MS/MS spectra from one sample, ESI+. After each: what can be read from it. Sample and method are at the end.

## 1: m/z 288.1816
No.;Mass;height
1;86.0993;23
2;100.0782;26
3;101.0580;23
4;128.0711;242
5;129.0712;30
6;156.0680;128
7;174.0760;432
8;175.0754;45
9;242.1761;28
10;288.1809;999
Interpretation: C14H26NO5+; most likely C14H25NO5 as [M+H]+. No structure assigned. (p = 0.87). Elutes at 2.7 min.
Fragment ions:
- m/z 101.0580 C5H9O2+
- m/z 128.0711 C6H10NO2+
- m/z 129.0712 C10H9+
- m/z 174.0760 C7H12NO4+
- m/z 175.0754 C11H11O2+
- m/z 242.1761 C13H24NO3+ (loss of CH2O2)
- m/z 288.1809 C14H26NO5+ (precursor)

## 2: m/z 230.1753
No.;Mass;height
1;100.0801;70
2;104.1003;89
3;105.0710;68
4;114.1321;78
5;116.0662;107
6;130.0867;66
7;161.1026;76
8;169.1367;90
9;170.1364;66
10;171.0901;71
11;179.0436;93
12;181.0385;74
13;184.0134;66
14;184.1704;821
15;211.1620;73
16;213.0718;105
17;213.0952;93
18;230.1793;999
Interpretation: Candidate ion formulas, none certain: C12H24NO3+ (score 0.52, explains 27%). The first would be C12H23NO3 as [M+H]+. Assuming C12H24NO3+: peaks explained: 184.1704 C11H22NO+, 130.0867 C6H12NO2+, 105.0710 C8H9+. Neutral losses: CH2O2 to 184.1704. Elutes at 2.7 min.

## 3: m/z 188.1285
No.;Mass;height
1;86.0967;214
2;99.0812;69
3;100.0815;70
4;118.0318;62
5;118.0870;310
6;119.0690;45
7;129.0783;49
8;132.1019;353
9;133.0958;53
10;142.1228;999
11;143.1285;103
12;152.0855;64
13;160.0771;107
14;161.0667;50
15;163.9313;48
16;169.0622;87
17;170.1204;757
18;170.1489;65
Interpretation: Neutral losses: CH2O2 to 142.1228. Low-mass fragments fit 118.0870 C5H12NO2+, 86.0967 C5H12N+. Elutes at 2.7 min.

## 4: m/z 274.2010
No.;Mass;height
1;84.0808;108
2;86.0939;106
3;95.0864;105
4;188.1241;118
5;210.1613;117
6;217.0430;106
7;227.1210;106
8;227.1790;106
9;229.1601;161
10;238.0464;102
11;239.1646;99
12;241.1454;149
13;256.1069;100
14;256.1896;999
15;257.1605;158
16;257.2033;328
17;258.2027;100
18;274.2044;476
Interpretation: Ion formula probably C14H28NO4+. Elutes at 2.8 min.

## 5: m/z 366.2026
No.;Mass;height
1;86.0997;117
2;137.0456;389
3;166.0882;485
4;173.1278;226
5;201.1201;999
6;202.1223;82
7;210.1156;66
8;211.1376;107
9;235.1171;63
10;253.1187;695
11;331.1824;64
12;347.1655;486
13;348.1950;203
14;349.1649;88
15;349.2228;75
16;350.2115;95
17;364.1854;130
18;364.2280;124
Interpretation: Composition C18H28N3O5+; not identified further. This scan alone may not settle the call. Elutes at 2.8 min.

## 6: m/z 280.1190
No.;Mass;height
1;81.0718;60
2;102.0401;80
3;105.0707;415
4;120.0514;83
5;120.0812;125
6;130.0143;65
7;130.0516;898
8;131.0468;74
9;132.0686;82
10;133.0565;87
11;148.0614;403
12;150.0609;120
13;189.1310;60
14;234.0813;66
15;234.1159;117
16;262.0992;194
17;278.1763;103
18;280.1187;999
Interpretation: [M+H]+ of C14H17NO5; probably 2-(3-phenylpropanoylamino)pentanedioic acid, O=C(O)CCC(NC(=O)CCc1ccccc1)C(=O)O or a near isomer. (p = 0.74). Elutes at 2.8 min.
Structure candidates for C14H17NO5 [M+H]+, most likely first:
- 2-(3-phenylpropanoylamino)pentanedioic acid, O=C(O)CCC(NC(=O)CCc1ccccc1)C(=O)O (0.43)
- 2-[[2-(4-methylphenyl)acetyl]amino]pentanedioic acid, Cc1ccc(CC(=O)NC(CCC(=O)O)C(=O)O)cc1 (0.05)
- something else (0.52)
Fragment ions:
- m/z 105.0707 C8H9+
- m/z 120.0812 C8H10N+
- m/z 130.0143 C4H4NO4+
- m/z 130.0516 C5H8NO3+
- m/z 148.0614 C5H10NO4+
- m/z 280.1187 C14H18NO5+ (precursor)

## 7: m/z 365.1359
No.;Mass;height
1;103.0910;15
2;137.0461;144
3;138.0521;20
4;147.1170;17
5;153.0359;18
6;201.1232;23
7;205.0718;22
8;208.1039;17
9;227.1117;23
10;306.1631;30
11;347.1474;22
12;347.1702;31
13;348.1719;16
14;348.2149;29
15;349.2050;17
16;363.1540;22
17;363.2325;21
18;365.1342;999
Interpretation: Composition C20H22NaO5+; not identified further. Another ion of the same compound would help confirm this. Elutes at 2.9 min.

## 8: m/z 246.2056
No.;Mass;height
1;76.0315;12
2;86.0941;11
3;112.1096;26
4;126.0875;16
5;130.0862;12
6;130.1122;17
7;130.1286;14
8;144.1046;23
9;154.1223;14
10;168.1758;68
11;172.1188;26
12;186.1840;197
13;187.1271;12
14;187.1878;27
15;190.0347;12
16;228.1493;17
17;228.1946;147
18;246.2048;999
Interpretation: C13H28NO3+; most likely C13H27NO3 as [M+H]+. No structure assigned. (p = 0.81). Elutes at 2.9 min.
Fragment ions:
- m/z 130.0862 C6H12NO2+
- m/z 168.1758 C11H22N+ (loss of C2H6O3)
- m/z 186.1840 C11H24NO+ (loss of C2H4O2)
- m/z 228.1946 C13H26NO2+ (loss of H2O)
- m/z 246.2048 C13H28NO3+ (precursor)

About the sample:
Source given for the study: environmental samples
Instrument: maXis
Study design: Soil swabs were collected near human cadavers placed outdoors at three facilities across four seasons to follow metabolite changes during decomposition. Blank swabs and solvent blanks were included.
This injection: method: reverse phase C18, positive ESI, maXis II; setting: semi-arid steppe facility; material: soil swab near human cadaver; treatment: cadaver decomposition
Title: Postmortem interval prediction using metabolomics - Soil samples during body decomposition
